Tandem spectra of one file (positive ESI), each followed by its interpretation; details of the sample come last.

{"Spectrum": "S1", "PrecMz": 936.8326, "ChargeState": "1+", "Mz": [283.0786,311.2421,591.5444,625.6243,626.5750,628.5849,637.5549,649.5687,651.5311,652.5915,653.6098,654.5445,663.7451,676.6503,919.1810,919.8495,936.8353], "int": [0.02,0.03,1.00,0.03,0.05,0.03,0.12,0.02,0.19,0.08,0.08,0.15,0.02,0.04,0.06,0.66,0.70], "annotation": ["","","C42H71O+","","","","C43H73O3+","","C43H71O4+","","","C42H72NO4+","","","","","C61H110NO5+ precursor"]}
Interpretation: Tentative composition C61H110NO5+. Retention 70.5 min.

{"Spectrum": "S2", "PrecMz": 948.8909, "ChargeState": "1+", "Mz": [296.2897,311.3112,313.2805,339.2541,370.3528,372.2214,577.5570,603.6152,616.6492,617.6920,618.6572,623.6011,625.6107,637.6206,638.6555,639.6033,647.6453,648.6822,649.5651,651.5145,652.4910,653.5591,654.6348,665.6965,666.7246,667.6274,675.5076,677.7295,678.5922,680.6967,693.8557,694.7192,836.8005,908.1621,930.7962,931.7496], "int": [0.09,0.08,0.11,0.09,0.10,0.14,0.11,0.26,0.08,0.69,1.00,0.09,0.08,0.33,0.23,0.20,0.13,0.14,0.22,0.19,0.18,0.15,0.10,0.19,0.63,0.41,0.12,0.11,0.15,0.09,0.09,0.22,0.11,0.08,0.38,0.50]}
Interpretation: Tentative composition C60H118NO6+. Retention 70.5 min.

{"Spectrum": "S3", "PrecMz": 579.5300, "ChargeState": "1+", "Mz": [123.0253,125.1321,137.0772,151.0714,165.1585,179.1229,193.1166,221.1710,239.1634,240.1584,247.1821,248.1657,249.1998,265.1923,266.1958,267.2097,295.2933,297.2957,313.3070,314.3074,321.2126,322.2845,323.2319,453.2843], "int": [0.11,0.04,0.12,0.10,0.08,0.04,0.02,0.09,1.00,0.10,0.03,0.05,0.14,0.12,0.16,0.69,0.03,0.03,0.03,0.03,0.03,0.04,0.05,0.03], "annotation": ["","C9H17+","","","","","","","C14H23O3+","","","","","","","C20H27+","","","","","","","",""]}
Interpretation: Tentative composition C37H71O4+. Retention 70.5 min.

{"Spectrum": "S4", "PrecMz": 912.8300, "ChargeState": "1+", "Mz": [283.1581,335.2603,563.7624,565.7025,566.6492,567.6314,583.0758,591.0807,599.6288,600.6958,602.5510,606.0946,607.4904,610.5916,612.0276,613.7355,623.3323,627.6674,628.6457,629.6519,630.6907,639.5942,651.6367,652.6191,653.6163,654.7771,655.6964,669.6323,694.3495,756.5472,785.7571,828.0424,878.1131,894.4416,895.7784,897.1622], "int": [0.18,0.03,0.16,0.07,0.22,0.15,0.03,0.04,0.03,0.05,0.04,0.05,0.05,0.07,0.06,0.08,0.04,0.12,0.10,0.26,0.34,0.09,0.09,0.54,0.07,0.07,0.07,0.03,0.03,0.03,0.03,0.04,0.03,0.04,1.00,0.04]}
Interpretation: Tentative composition C59H110NO5+. This scan alone may not settle the call. Retention 70.6 min.

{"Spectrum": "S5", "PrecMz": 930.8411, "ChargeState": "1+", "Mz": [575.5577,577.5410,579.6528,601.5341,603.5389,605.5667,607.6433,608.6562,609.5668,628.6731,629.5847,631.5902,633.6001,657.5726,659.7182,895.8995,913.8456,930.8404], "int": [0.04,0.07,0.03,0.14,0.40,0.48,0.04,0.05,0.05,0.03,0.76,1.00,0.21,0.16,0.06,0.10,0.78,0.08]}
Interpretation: Tentative composition C59H112NO6+. Retention 70.6 min.

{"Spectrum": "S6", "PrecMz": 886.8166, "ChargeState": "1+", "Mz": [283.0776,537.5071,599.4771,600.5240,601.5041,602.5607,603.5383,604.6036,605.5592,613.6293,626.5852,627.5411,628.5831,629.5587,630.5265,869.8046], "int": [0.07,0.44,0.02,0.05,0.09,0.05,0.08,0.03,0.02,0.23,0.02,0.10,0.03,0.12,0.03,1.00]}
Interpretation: Tentative composition C57H108NO5+. This scan alone may not settle the call. Some main peaks are unassigned, so the spectrum may be mixed. Retention 70.7 min.

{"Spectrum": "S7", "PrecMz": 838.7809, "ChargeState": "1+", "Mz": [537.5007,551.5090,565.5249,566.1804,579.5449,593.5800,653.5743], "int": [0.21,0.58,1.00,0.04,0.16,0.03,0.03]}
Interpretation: Ion formula C52H104NO6+; adduct and structure open. This scan alone may not settle the call. Retention 70.7 min.

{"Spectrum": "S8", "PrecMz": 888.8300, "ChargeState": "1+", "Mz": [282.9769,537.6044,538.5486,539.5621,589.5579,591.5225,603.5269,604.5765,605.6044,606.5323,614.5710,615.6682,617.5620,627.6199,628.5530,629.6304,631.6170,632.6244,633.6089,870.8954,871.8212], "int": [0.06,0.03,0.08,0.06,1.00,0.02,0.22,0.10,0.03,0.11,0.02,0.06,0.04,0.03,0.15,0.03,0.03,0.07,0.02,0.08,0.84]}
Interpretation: Tentative composition C57H110NO5+. This scan alone may not settle the call. Retention 70.7 min.

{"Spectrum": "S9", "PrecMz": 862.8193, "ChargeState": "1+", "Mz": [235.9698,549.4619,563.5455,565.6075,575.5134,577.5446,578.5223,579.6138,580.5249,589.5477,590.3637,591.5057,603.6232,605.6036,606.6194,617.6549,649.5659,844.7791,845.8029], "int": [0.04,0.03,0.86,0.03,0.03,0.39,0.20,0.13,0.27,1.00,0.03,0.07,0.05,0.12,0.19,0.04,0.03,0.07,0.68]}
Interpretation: Tentative composition C55H108NO5+. Retention 70.8 min.

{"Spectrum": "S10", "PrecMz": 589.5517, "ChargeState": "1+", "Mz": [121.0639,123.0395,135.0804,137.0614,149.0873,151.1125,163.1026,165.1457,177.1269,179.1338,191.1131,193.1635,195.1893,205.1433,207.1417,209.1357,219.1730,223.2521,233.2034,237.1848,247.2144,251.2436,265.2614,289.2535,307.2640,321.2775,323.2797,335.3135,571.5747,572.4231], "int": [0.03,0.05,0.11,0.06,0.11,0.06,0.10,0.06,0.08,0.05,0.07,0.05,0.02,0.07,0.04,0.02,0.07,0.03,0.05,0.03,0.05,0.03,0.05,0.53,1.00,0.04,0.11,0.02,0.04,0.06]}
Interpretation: Tentative composition C39H73O3+. This scan alone may not settle the call. Retention 70.9 min.

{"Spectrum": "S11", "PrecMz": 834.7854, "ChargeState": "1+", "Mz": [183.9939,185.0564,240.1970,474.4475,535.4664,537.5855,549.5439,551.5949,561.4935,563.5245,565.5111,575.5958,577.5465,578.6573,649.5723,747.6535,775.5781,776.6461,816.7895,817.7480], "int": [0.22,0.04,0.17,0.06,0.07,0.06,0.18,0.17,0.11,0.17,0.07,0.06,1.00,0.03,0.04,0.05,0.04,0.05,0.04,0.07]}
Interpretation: Tentative composition C53H104NO5+. Retention 71.0 min.

{"Spectrum": "S12", "PrecMz": 904.8252, "ChargeState": "1+", "Mz": [575.5336,577.5453,579.5580,603.5605,604.5677,605.5483,607.5978,631.5864,633.6773,887.8129], "int": [0.05,0.16,0.17,0.82,0.04,1.00,0.17,0.24,0.03,0.22], "annotation": ["","","","","","C39H73O4+","C40H79O3+","","",""]}
Interpretation: Tentative composition C57H110NO6+. Confidence 0.83. Retention 71.0 min.

{"Spectrum": "S13", "PrecMz": 895.8040, "ChargeState": "1+", "Mz": [295.2863,313.2350,369.2677,371.2874,565.5691,566.3210,611.5645,625.5400,627.5578,639.6025,653.5568,655.5880,877.8498], "int": [0.03,0.15,0.05,0.02,1.00,0.05,0.26,0.10,0.09,0.30,0.10,0.09,0.06], "annotation": ["","C18H33O4+","","","C41H73+","","","","","C44H79O2+","","",""]}
Interpretation: Likely formula C59H106O5 ([M+H]+, ion C59H107O5+). Class: Glycerolipids. This scan alone may not settle the call. Confidence 0.88. Retention 71.0 min.

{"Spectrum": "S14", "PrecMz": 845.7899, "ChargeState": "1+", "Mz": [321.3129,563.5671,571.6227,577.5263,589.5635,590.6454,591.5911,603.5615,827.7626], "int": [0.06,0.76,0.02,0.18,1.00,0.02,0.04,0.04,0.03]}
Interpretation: Tentative composition C55H105O5+. Some main peaks are unassigned, so the spectrum may be mixed. Retention 71.1 min.

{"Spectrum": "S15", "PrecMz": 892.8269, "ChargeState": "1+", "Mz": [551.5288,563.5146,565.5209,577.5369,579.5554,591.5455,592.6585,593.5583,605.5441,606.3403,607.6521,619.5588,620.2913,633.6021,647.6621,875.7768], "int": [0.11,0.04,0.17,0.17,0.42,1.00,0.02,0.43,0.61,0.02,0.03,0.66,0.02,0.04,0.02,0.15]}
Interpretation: Ion formula C56H110NO6+; adduct and structure open. Retention 71.1 min.

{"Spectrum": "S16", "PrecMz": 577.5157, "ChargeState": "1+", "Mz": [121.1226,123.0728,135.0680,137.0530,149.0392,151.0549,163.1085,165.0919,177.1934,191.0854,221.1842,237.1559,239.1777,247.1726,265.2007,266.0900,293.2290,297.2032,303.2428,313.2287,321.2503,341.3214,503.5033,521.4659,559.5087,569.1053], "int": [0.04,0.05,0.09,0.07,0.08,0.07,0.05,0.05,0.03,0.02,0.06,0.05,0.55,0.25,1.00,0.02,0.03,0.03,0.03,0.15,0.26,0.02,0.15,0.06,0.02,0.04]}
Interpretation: Ion formula C37H69O4+; adduct and structure open. This scan alone may not settle the call. Retention 71.1 min.

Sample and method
Organism or sample type: Homo sapiens
Instrument: LTQ Orbitrap Velos
Preparation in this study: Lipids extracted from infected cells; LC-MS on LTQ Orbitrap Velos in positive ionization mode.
Time: 72 h post-infection
Treatment: icSARS-CoV infection
Material: cells
Dose: MOI 5
Strain: 2B4
Method: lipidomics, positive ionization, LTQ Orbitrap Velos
Title: Lipidomics charactarization of SARS infected 2B4 cells positive ionization
MassIVE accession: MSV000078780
